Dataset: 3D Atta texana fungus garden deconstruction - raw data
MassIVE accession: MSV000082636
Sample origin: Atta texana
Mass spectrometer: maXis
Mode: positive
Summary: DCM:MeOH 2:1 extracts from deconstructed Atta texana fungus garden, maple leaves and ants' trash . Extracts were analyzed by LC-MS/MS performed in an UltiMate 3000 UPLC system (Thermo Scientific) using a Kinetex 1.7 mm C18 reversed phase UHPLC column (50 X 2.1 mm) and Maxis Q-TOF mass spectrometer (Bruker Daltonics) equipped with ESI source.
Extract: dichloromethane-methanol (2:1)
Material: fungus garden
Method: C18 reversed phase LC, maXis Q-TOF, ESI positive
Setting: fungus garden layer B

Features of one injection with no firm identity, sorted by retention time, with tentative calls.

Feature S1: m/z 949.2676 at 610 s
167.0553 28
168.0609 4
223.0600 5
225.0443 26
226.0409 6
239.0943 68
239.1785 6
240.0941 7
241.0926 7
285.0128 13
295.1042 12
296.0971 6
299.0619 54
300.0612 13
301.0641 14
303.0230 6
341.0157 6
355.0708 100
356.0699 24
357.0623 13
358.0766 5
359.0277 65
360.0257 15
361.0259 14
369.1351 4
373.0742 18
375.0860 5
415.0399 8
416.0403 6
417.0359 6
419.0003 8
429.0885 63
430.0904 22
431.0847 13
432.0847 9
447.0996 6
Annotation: Likely siloxane background ion. Confidence 0.95.

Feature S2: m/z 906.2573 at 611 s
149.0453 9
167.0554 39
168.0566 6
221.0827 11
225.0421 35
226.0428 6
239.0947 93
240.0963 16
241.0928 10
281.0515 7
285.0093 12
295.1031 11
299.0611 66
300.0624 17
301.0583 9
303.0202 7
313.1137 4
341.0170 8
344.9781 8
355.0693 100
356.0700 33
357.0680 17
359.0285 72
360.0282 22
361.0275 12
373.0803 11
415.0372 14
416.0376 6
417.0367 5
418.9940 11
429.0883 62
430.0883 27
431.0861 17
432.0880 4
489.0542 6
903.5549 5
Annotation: Likely siloxane background ion. Confidence 0.95.

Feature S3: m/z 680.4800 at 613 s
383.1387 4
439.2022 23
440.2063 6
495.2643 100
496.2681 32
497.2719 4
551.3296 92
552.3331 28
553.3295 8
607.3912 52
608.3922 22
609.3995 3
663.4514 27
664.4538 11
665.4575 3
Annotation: Mass differences fit NH3 to 663.4514. Peaks explained: 607.3912 C38H56O4P+, 551.3296 C34H48O4P+, 495.2643 C30H40O4P+. Likely Tris(2,4-di-tert-butylphenyl)phosphate, CC(C)(C)c1ccc(OP(=O)(Oc2ccc(C(C)(C)C)cc2C(C)(C)C)Oc2ccc(C(C)(C)C)cc2C(C)(C)C)c(C(C)(C)C)c1 (C42H63O4P, [M+NH4]+). Likely class: Organic phosphoric acids and derivatives. Confidence 0.80.
Chance of each structure for C42H63O4P [M+NH4]+: 80% Tris(2,4-di-tert-butylphenyl)phosphate, CC(C)(C)c1ccc(OP(=O)(Oc2ccc(C(C)(C)C)cc2C(C)(C)C)Oc2ccc(C(C)(C)C)cc2C(C)(C)C)c(C(C)(C)C)c1 | 20% other

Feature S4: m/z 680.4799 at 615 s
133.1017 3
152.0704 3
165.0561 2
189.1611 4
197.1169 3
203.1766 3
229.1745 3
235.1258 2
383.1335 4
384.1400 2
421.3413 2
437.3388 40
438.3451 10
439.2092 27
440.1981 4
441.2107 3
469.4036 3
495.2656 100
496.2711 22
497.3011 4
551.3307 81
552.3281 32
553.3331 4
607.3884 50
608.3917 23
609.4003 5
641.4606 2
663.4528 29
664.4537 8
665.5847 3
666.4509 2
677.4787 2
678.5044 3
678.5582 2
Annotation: Mass differences fit NH3 to 663.4528. Fragment formulas: 551.3307 C34H48O4P+, 495.2656 C30H40O4P+. Likely Tris(2,4-di-tert-butylphenyl)phosphate, CC(C)(C)c1ccc(OP(=O)(Oc2ccc(C(C)(C)C)cc2C(C)(C)C)Oc2ccc(C(C)(C)C)cc2C(C)(C)C)c(C(C)(C)C)c1 (C42H63O4P, [M+NH4]+). Likely class: Organic phosphoric acids and derivatives. Confidence 0.82.
Chance of each structure for C42H63O4P [M+NH4]+: 82% Tris(2,4-di-tert-butylphenyl)phosphate, CC(C)(C)c1ccc(OP(=O)(Oc2ccc(C(C)(C)C)cc2C(C)(C)C)Oc2ccc(C(C)(C)C)cc2C(C)(C)C)c(C(C)(C)C)c1 | 18% other

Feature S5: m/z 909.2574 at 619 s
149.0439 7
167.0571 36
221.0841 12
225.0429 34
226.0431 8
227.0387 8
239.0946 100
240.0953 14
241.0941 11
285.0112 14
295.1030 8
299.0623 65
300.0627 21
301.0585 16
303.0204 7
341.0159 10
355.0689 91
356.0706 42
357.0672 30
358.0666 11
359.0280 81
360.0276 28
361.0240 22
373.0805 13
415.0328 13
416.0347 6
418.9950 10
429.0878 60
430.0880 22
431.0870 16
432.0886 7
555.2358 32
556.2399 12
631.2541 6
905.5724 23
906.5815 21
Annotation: Likely siloxane background ion. Confidence 0.95.

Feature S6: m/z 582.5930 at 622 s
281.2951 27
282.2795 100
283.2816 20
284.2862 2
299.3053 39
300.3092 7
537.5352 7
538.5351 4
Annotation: Fragments: 537.5352 C34H69N2O2+, 299.3053 C18H39N2O+, 282.2795 C18H36NO+, 281.2951 C18H37N2+. [M+NH4]+ of C36H72N2O2; probably N-[2-(hexadecanoylamino)ethyl]octadecanamide, CCCCCCCCCCCCCCCCCC(=O)NCCNC(=O)CCCCCCCCCCCCCCC or a near isomer. Confidence 0.71.
Chance of each structure for C36H72N2O2 [M+NH4]+: 71% N-[2-(hexadecanoylamino)ethyl]octadecanamide, CCCCCCCCCCCCCCCCCC(=O)NCCNC(=O)CCCCCCCCCCCCCCC | 29% other

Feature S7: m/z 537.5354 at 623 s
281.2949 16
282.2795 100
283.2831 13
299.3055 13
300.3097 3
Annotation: Peaks explained: 299.3055 C18H39N2O+, 282.2795 C18H36NO+, 281.2949 C18H37N2+. Tentatively N-[2-(hexadecanoylamino)ethyl]hexadecanamide, CCCCCCCCCCCCCCCC(=O)NCCNC(=O)CCCCCCCCCCCCCCC or a related isomer (C34H68N2O2, [M+H]+). Likely class: Fatty Acyls. Confidence 0.68.
Chance of each structure for C34H68N2O2 [M+H]+: 68% N-[2-(hexadecanoylamino)ethyl]hexadecanamide, CCCCCCCCCCCCCCCC(=O)NCCNC(=O)CCCCCCCCCCCCCCC | 32% other

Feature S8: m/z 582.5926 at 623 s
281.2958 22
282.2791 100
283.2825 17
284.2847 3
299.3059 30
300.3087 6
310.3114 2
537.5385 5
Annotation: Peaks explained: 299.3059 C18H39N2O+, 282.2791 C18H36NO+. [M+NH4]+ of C36H72N2O2; probably N-[2-(hexadecanoylamino)ethyl]octadecanamide, CCCCCCCCCCCCCCCCCC(=O)NCCNC(=O)CCCCCCCCCCCCCCC or a near isomer. Confidence 0.71.
Chance of each structure for C36H72N2O2 [M+NH4]+: 71% N-[2-(hexadecanoylamino)ethyl]octadecanamide, CCCCCCCCCCCCCCCCCC(=O)NCCNC(=O)CCCCCCCCCCCCCCC | 29% other

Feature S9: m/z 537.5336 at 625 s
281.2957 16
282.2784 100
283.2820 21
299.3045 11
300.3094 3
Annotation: Main product ions: 299.3045 C18H39N2O+, 282.2784 C18H36NO+, 281.2957 C18H37N2+. Tentatively N-[2-(hexadecanoylamino)ethyl]hexadecanamide, CCCCCCCCCCCCCCCC(=O)NCCNC(=O)CCCCCCCCCCCCCCC or a related isomer (C34H68N2O2, [M+H]+). Likely class: Fatty Acyls. Confidence 0.68.
Chance of each structure for C34H68N2O2 [M+H]+: 68% N-[2-(hexadecanoylamino)ethyl]hexadecanamide, CCCCCCCCCCCCCCCC(=O)NCCNC(=O)CCCCCCCCCCCCCCC | 32% other

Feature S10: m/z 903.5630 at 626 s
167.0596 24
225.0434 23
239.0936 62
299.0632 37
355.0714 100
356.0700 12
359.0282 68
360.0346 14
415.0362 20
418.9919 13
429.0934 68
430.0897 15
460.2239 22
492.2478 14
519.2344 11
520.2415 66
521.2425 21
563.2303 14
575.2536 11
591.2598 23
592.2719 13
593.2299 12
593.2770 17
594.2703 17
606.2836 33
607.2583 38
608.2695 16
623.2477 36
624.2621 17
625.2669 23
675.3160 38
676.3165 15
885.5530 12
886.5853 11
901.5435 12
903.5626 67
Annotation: Likely siloxane background ion. Confidence 0.95.

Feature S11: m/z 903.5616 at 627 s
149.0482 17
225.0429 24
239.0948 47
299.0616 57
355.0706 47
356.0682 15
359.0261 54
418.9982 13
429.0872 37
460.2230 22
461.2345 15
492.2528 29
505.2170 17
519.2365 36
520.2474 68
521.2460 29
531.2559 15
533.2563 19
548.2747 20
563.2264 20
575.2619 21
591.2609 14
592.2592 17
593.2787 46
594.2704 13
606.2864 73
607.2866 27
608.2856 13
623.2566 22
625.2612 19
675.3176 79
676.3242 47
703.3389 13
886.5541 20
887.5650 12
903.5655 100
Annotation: Main product ions: 675.3176 C40H43N4O6+, 606.2864 C38H40NO6+, 520.2474 C34H34NO4+. Ion C55H75N4O7+, likely [M+H]+ of C55H74N4O7; structure open. Confidence 0.72.

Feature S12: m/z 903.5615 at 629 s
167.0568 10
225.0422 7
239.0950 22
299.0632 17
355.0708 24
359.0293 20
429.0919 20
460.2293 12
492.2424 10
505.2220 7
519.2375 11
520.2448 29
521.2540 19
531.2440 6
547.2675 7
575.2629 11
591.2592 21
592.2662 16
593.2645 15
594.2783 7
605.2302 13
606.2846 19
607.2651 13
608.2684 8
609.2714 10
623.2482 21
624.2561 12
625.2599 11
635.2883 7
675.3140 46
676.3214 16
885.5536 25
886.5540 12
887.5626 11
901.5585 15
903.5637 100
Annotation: Mass differences fit H2O to 885.5536. Ion C55H75N4O7+, likely [M+H]+ of C55H74N4O7; structure open. This scan alone may not settle the call. Confidence 0.77.

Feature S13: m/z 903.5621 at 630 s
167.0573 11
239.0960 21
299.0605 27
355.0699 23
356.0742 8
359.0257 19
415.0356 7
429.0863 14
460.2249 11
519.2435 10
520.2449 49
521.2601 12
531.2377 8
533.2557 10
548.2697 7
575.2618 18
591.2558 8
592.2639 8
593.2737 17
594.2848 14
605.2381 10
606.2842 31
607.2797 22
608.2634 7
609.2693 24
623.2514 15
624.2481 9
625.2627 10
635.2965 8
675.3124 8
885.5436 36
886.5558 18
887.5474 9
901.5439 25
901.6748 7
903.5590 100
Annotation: Ion C55H75N4O7+, likely [M+H]+ of C55H74N4O7; structure open. This scan alone may not settle the call. Confidence 0.77.

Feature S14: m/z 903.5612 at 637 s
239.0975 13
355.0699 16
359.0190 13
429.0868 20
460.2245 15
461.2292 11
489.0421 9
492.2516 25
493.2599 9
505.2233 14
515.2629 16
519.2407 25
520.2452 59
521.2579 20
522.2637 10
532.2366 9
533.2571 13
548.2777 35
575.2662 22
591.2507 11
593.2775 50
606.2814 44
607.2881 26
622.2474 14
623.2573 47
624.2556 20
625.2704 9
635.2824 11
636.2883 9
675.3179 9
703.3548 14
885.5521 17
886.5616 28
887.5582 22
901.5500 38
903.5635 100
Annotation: Mass differences fit H2O to 885.5521. Ion C55H75N4O7+, likely [M+H]+ of C55H74N4O7; structure open. This scan alone may not settle the call. Confidence 0.77.

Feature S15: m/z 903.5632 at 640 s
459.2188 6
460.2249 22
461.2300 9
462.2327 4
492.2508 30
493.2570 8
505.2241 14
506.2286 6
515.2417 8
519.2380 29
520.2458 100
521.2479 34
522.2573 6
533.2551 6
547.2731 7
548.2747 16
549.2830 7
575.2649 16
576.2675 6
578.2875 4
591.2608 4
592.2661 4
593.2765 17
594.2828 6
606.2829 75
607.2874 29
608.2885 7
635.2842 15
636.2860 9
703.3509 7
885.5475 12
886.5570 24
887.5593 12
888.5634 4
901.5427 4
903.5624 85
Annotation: Ion C55H75N4O7+, likely [M+H]+ of C55H74N4O7; structure open. This scan alone may not settle the call. Confidence 0.74.

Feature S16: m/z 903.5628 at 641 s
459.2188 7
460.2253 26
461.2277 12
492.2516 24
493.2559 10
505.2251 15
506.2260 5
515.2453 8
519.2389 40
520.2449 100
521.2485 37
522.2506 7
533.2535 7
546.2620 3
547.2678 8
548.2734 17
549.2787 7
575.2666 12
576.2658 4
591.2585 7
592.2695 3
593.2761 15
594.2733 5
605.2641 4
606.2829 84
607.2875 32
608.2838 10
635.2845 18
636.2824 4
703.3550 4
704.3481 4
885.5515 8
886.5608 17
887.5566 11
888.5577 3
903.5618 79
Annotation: Ion C55H75N4O7+, likely [M+H]+ of C55H74N4O7; structure open. This scan alone may not settle the call. Confidence 0.74.
